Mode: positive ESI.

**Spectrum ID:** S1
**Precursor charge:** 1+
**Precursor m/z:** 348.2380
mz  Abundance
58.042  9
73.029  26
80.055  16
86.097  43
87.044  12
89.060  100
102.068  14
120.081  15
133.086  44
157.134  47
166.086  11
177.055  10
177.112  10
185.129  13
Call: Ion formula probably C17H34NO6+. A better scan would help confirm this. Retention 172 s.
Peak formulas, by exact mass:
73.029 C3H5O2+
87.044 C4H7O2+
89.060 C4H9O2+
133.086 C6H13O3+
166.086 C9H12NO2+
177.055 C10H9O3+
177.112 C8H17O4+

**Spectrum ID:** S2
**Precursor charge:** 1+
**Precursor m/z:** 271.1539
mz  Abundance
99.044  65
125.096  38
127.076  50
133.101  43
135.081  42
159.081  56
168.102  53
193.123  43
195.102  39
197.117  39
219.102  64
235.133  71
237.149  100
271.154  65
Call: C14H23O5+; most likely C14H22O5 as [M+H]+. No structure assigned. Retention 159 s.
Peak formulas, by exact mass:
99.044 C5H7O2+
125.096 C8H13O+
127.076 C7H11O2+
133.101 C10H13+
135.081 C9H11O+
159.081 C11H11O+
193.123 C12H17O2+ loss of C2H6O3
195.102 C11H15O3+ loss of C3H8O2
197.117 C11H17O3+ loss of C3H6O2
219.102 C13H15O3+ loss of CH8O2
235.133 C14H19O3+ loss of 2 H2O
271.154 precursor

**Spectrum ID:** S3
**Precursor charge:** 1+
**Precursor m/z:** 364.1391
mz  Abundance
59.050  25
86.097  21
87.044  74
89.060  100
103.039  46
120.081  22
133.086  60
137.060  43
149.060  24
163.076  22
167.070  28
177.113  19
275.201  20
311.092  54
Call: Ion formula probably C18H22NO7+. Retention 173 s.
Peak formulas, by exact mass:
59.050 C3H7O+
86.097 C5H12N+
87.044 C4H7O2+
89.060 C4H9O2+
103.039 C4H7O3+
120.081 C8H10N+
133.086 C6H13O3+
137.060 C8H9O2+
149.060 C9H9O2+
163.076 C10H11O2+
167.070 C9H11O3+
177.113 C8H17O4+
311.092 C18H15O5+ loss of 2 H2O + NH3

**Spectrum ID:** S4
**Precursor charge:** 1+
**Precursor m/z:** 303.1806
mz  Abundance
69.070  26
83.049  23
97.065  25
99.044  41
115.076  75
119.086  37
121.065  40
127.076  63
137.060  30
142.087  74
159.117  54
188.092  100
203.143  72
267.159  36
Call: C15H27O6+; most likely C15H26O6 as [M+H]+. No structure assigned. Retention 171 s.
Peak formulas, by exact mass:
69.070 C5H9+
83.049 C5H7O+
97.065 C6H9O+
99.044 C5H7O2+
115.076 C6H11O2+
119.086 C9H11+
121.065 C8H9O+
127.076 C7H11O2+
137.060 C8H9O2+
159.117 C12H15+
203.143 C14H19O+
267.159 C15H23O4+ loss of 2 H2O

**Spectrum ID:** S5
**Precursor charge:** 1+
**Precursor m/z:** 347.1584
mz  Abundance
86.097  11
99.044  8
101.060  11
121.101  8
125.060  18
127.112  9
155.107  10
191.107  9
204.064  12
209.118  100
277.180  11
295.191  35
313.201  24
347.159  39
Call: Fragments with one fitting formula: 155.107 C9H15O2+, 127.112 C8H15O+, 125.060 C7H9O2+, 121.101 C9H13+, 101.060 C5H9O2+, 99.044 C5H7O2+, 86.097 C5H12N+. Retention 166 s.

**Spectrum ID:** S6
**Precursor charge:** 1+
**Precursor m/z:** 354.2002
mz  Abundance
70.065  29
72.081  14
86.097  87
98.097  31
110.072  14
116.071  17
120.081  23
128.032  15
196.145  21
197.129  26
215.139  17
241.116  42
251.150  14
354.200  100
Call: Ion formula probably C15H29N3NaO5+. A better scan would help confirm this. Retention 155 s.
Peak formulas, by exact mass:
70.065 C4H8N+
72.081 C4H10N+
86.097 C5H12N+
98.097 C6H12N+
110.072 C5H8N3+
116.071 C5H10NO2+
120.081 C8H10N+
128.032 C3H7NNaO3+
196.145 C10H18N3O+
197.129 C10H17N2O2+
215.139 C10H19N2O3+
241.116 C9H18N2NaO4+
354.200 precursor

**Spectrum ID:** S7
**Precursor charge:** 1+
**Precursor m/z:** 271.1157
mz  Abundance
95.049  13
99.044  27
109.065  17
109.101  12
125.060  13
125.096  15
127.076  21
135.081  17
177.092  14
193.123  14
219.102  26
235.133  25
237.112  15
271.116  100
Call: A weak lead: MG 8:1;O2, C11H20O6, [M+Na]+. Another ion of the same compound would help confirm this. Retention 158 s.
Peak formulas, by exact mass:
95.049 C6H7O+
99.044 C5H7O2+
109.065 C7H9O+
109.101 C8H13+
125.060 C7H9O2+
125.096 C8H13O+
127.076 C7H11O2+
135.081 C9H11O+
177.092 C11H13O2+ loss of H7NaO4
271.116 precursor

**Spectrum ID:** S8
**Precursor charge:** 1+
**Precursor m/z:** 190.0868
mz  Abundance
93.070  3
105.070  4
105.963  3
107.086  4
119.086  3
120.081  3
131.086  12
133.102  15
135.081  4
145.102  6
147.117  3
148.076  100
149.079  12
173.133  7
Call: Ion formula probably C11H12NO2+. Retention 162 s.
Peak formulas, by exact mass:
107.086 C8H11+ loss of C3HNO2
131.086 C10H11+ loss of CHNO2
135.081 C9H11O+ loss of C2HNO
148.076 C9H10NO+ loss of C2H2O

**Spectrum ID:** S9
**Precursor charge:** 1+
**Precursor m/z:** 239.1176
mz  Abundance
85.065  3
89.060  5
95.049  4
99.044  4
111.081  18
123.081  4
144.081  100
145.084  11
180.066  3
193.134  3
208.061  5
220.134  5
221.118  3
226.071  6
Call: Ion formula probably C15H15N2O+. The call may need more than this one scan. Retention 156 s.
Peak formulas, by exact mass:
111.081 C7H11O+
123.081 C8H11O+
144.081 C10H10N+ loss of C5H5NO

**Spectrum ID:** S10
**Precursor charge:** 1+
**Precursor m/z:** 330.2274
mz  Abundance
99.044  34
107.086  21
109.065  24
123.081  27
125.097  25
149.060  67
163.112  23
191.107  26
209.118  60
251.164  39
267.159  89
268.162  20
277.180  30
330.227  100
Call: Ion formula probably C17H32NO5+. Retention 179 s.
Peak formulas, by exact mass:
99.044 C5H7O2+
107.086 C8H11+
109.065 C7H9O+
123.081 C8H11O+
125.097 C8H13O+
149.060 C9H9O2+
163.112 C11H15O+
251.164 C15H23O3+ loss of C2H9NO2
267.159 C15H23O4+ loss of C2H9NO
277.180 C17H25O3+ loss of 2 H2O + NH3
330.227 precursor

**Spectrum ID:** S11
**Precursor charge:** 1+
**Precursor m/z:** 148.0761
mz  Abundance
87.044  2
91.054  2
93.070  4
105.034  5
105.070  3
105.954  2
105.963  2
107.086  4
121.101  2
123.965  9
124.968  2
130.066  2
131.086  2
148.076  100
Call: Ion formula probably C9H10NO+. Retention 163 s.

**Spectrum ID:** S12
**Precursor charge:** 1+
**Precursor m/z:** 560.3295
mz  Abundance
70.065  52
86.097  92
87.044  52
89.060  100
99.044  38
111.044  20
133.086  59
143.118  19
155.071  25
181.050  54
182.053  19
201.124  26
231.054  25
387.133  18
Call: Ion formula probably C24H50NO13+. A better scan would help confirm this. Retention 160 s.
Peak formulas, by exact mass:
87.044 C4H7O2+
89.060 C4H9O2+
99.044 C5H7O2+
111.044 C6H7O2+
133.086 C6H13O3+
155.071 C8H11O3+
181.050 C9H9O4+
231.054 C12H9NO4+•

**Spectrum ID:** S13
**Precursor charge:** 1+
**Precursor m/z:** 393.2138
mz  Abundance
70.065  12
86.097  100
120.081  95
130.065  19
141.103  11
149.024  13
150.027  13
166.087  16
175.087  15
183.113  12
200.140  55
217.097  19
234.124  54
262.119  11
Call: Tentatively Asn-Phe-Leu, CC(C)CC(NC(=O)C(Cc1ccccc1)NC(=O)C(N)CC(N)=O)C(=O)O or a related isomer (C19H28N4O5, [M+H]+). Retention 166 s.
Peak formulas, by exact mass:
70.065 C4H8N+
86.097 C5H12N+
120.081 C8H10N+
130.065 C9H8N+
141.103 C7H13N2O+
149.024 C8H5O3+
166.087 C9H12NO2+
175.087 C10H11N2O+
183.113 C9H15N2O2+
200.140 C9H18N3O2+
217.097 C12H13N2O2+
234.124 C12H16N3O2+
262.119 C13H16N3O3+
Possible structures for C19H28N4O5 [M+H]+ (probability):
32% Asn-Phe-Leu, CC(C)CC(NC(=O)C(Cc1ccccc1)NC(=O)C(N)CC(N)=O)C(=O)O
9% Asn-Phe-Ile, CCC(C)C(NC(=O)C(Cc1ccccc1)NC(=O)C(N)CC(N)=O)C(=O)O
59% none of these

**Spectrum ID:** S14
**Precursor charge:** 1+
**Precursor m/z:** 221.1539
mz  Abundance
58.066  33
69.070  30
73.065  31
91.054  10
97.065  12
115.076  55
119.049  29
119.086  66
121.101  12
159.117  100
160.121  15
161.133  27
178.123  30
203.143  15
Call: C14H21O2+; most likely C14H20O2 as [M+H]+. No structure assigned. Retention 170 s.
Peak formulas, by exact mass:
69.070 C5H9+
73.065 C4H9O+
91.054 C7H7+
97.065 C6H9O+
115.076 C6H11O2+
119.049 C8H7O+
119.086 C9H11+
121.101 C9H13+
159.117 C12H15+ loss of C2H6O2
161.133 C12H17+ loss of C2H4O2
203.143 C14H19O+ loss of H2O

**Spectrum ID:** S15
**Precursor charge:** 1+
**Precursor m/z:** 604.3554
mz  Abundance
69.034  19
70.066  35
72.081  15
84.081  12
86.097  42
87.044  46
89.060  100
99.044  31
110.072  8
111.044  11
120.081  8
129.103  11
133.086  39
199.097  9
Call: Ion formula probably C26H54NO14+. Retention 164 s.
Peak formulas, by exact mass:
69.034 C4H5O+
87.044 C4H7O2+
89.060 C4H9O2+
99.044 C5H7O2+
111.044 C6H7O2+
133.086 C6H13O3+
199.097 C10H15O4+

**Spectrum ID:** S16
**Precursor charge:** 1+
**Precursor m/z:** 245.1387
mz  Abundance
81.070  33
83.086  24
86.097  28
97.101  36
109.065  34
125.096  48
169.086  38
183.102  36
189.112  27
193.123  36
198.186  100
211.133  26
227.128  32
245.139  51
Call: Mass differences fit H2O to 227.128, C6H10O5 to 83.086. Fragments with one fitting formula: 125.096 C8H13O+, 109.065 C7H9O+, 97.101 C7H13+, 86.097 C5H12N+, 83.086 C6H11+, 81.070 C6H9+. Often a marker: 86.097 (leucine or isoleucine immonium); isomers are possible. Retention 177 s.

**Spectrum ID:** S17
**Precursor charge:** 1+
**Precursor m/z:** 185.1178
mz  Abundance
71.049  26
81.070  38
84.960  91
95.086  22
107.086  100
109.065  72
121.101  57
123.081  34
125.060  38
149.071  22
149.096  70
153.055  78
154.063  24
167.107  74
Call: C10H17O3+; most likely C10H16O3 as [M+H]+. No structure assigned. Retention 165 s.
Peak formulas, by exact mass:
71.049 C4H7O+
81.070 C6H9+
95.086 C7H11+ loss of C3H6O3
107.086 C8H11+ loss of C2H6O3
109.065 C7H9O+ loss of C3H8O2
121.101 C9H13+ loss of CH2O2 + H2O
123.081 C8H11O+ loss of C2H6O2
125.060 C7H9O2+ loss of C3H8O
149.096 C10H13O+ loss of 2 H2O
167.107 C10H15O2+ loss of H2O

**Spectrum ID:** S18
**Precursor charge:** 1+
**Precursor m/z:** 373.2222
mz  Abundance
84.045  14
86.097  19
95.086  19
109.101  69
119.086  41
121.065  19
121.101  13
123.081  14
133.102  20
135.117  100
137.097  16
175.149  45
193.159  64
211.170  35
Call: Mass differences fit C6H10O5 to 211.170, C6H12O6 to 193.159. Fragments with one fitting formula: 137.097 C9H13O+, 135.117 C10H15+, 133.102 C10H13+, 123.081 C8H11O+, 121.101 C9H13+, 121.065 C8H9O+, 119.086 C9H11+, 109.101 C8H13+, 95.086 C7H11+, 86.097 C5H12N+, 84.045 C4H6NO+. Often a marker: 86.097 (leucine or isoleucine immonium); isomers are possible. Retention 173 s.

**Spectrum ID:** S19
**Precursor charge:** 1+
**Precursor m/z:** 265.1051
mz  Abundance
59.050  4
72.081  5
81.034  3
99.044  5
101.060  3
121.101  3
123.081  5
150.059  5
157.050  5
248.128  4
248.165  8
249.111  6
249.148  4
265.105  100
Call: Ion formula probably C12H18NaO5+. Retention 161 s.
Peak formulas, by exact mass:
59.050 C3H7O+
81.034 C5H5O+
99.044 C5H7O2+
101.060 C5H9O2+
121.101 C9H13+
123.081 C8H11O+
157.050 C7H9O4+
265.105 precursor

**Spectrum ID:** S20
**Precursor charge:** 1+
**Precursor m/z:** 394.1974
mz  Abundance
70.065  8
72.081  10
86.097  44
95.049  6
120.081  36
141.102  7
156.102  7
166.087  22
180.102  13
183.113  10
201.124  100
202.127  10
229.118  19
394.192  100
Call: Candidate ion formulas, none certain: C19H28N3O6+, score 0.56. If right, neutral C19H27N3O6, [M+H]+. If C19H28N3O6+: fragments: 229.118 C10H17N2O4+, 201.124 C9H17N2O3+, 183.113 C9H15N2O2+, 180.102 C10H14NO2+, 166.087 C9H12NO2+, 156.102 C8H14NO2+, 141.102 C7H13N2O+, 120.081 C8H10N+, 95.049 C6H7O+, 86.097 C5H12N+, 72.081 C4H10N+, 70.065 C4H8N+. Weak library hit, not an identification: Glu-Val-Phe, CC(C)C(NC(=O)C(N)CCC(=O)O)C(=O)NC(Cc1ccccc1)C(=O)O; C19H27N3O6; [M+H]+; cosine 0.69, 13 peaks. Retention 174 s.

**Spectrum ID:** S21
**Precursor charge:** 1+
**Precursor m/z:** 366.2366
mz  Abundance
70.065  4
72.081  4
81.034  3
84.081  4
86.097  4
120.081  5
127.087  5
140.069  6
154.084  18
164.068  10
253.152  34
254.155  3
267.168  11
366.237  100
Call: C17H33N3NaO4+; most likely C17H33N3O4 as [M+Na]+. No structure assigned. Retention 159 s.
Peak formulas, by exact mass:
70.065 C4H8N+
72.081 C4H10N+
81.034 C5H5O+
84.081 C5H10N+
86.097 C5H12N+
120.081 C8H10N+
127.087 C6H11N2O+
140.069 C5H11NNaO2+
154.084 C6H13NNaO2+
164.068 C7H11NNaO2+
253.152 C11H22N2NaO3+
267.168 C12H24N2NaO3+ loss of C5H9NO
366.237 precursor

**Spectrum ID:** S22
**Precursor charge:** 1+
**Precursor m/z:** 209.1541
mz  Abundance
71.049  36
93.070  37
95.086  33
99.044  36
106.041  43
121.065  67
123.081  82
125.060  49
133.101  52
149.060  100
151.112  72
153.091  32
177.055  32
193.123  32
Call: C13H21O2+; most likely C13H20O2 as [M+H]+. No structure assigned. Retention 168 s.
Peak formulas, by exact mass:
71.049 C4H7O+
93.070 C7H9+
95.086 C7H11+
99.044 C5H7O2+
106.041 C7H6O+•
121.065 C8H9O+ loss of C5H12O
123.081 C8H11O+ loss of C5H10O
125.060 C7H9O2+ loss of C6H12
133.101 C10H13+ loss of C3H8O2
151.112 C10H15O+ loss of C3H6O
153.091 C9H13O2+ loss of C4H8
193.123 C12H17O2+ loss of CH4

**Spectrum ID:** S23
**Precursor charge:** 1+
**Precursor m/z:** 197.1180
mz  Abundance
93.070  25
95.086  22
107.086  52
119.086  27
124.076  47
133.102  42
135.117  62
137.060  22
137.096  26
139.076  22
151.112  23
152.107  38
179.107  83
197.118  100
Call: Likely Loliolide, CC1(C)CC(O)CC2(C)OC(=O)C=C12 or a close isomer (C11H16O3, [M+H]+). Retention 173 s.
Peak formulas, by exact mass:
93.070 C7H9+
95.086 C7H11+
107.086 C8H11+ loss of C3H6O3
119.086 C9H11+ loss of C2H6O3
133.102 C10H13+ loss of CH2O2 + H2O
135.117 C10H15+ loss of CH2O3
137.060 C8H9O2+ loss of C3H8O
137.096 C9H13O+ loss of C2H4O2
139.076 C8H11O2+ loss of C3H6O
151.112 C10H15O+ loss of CH2O2
179.107 C11H15O2+ loss of H2O
197.118 precursor
Possible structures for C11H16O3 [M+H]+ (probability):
48% Loliolide, CC1(C)CC(O)CC2(C)OC(=O)C=C12
5% CCC=CC1=C(CC(C)O)C(=O)OC1 (in silico)
4% CC(C)(O)C1C2CC3OC(=O)C1C3C2
43% none of these

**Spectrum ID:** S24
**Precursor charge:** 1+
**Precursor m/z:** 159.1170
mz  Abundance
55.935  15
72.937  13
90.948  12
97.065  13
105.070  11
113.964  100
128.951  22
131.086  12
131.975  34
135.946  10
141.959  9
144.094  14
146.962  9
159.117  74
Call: The ion is C12H15+. Possibly formed in the source. Much of the strong signal is not assigned to this ion. Retention 170 s.

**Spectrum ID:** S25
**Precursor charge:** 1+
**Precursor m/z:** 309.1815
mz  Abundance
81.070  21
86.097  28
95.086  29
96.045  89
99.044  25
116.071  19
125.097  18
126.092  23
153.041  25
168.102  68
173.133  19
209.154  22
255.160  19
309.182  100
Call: C16H25N2O4+; most likely C16H24N2O4 as [M+H]+. No structure assigned. A better scan would help confirm this. Retention 179 s.
Peak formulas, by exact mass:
81.070 C6H9+
86.097 C5H12N+
95.086 C7H11+
96.045 C5H6NO+
99.044 C5H7O2+
116.071 C5H10NO2+
125.097 C8H13O+
126.092 C7H12NO+
168.102 C9H14NO2+
173.133 C13H17+
209.154 C13H21O2+
255.160 C14H23O4+ loss of C2H2N2
309.182 precursor

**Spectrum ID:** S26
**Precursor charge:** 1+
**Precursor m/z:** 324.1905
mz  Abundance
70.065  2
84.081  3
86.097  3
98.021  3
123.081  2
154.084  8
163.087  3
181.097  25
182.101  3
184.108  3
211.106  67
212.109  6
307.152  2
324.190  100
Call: Ion formula probably C14H27N3NaO4+. Retention 154 s.
Peak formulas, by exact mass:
84.081 C5H10N+
86.097 C5H12N+
98.021 C2H5NNaO2+
154.084 C6H13NNaO2+
163.087 C9H11N2O+
181.097 C9H13N2O2+
184.108 C8H14N3O2+
211.106 C8H16N2NaO3+
324.190 precursor

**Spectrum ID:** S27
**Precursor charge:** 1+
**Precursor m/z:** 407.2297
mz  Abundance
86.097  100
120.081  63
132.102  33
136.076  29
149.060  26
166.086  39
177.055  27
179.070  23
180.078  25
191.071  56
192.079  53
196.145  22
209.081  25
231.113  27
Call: C20H31N4O5+; most likely C20H30N4O5 as [M+H]+. No structure assigned. Retention 167 s.
Peak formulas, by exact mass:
86.097 C5H12N+
120.081 C8H10N+
132.102 C6H14NO2+
136.076 C8H10NO+
149.060 C9H9O2+
166.086 C9H12NO2+
177.055 C10H9O3+
179.070 C10H11O3+
180.078 C10H12O3+•
191.071 C11H11O3+
192.079 C11H12O3+•
196.145 C10H18N3O+
209.081 C11H13O4+
231.113 C13H15N2O2+
Possible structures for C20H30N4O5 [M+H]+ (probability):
7% Gln-Ile-Phe, CCC(C)C(NC(=O)C(N)CCC(N)=O)C(=O)NC(Cc1ccccc1)C(=O)O
4% CCC(C)C(NC(=O)C(Cc1ccccc1)NC(=O)C(N)CCC(=O)O)C(N)=O (in silico)
89% none of these

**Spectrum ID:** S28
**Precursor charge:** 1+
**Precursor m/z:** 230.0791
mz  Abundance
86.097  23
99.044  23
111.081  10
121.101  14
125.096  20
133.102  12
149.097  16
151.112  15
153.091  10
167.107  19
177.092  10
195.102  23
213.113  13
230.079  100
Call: Ion formula probably C11H13NNaO3+. Retention 163 s.
Peak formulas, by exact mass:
99.044 C5H7O2+
111.081 C7H11O+
121.101 C9H13+
125.096 C8H13O+
133.102 C10H13+ loss of CNNaO3
149.097 C10H13O+ loss of CNNaO2
153.091 C9H13O2+ loss of C2NNaO
177.092 C11H13O2+ loss of NNaO
230.079 precursor

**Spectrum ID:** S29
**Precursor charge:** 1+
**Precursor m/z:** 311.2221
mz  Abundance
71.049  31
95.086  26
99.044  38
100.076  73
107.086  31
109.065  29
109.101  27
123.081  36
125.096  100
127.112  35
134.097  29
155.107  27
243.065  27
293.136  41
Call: Fragments with one fitting formula: 155.107 C9H15O2+, 134.097 C9H12N+, 127.112 C8H15O+, 125.096 C8H13O+, 123.081 C8H11O+, 109.101 C8H13+, 109.065 C7H9O+, 107.086 C8H11+, 100.076 C5H10NO+, 99.044 C5H7O2+, 95.086 C7H11+, 71.049 C4H7O+. Retention 173 s.

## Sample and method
Species: Homo sapiens
Mass spectrometer: Q Exactive
Study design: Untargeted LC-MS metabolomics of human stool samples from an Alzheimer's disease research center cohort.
Material: stool
Project: U19 Stanford ADRC Samples
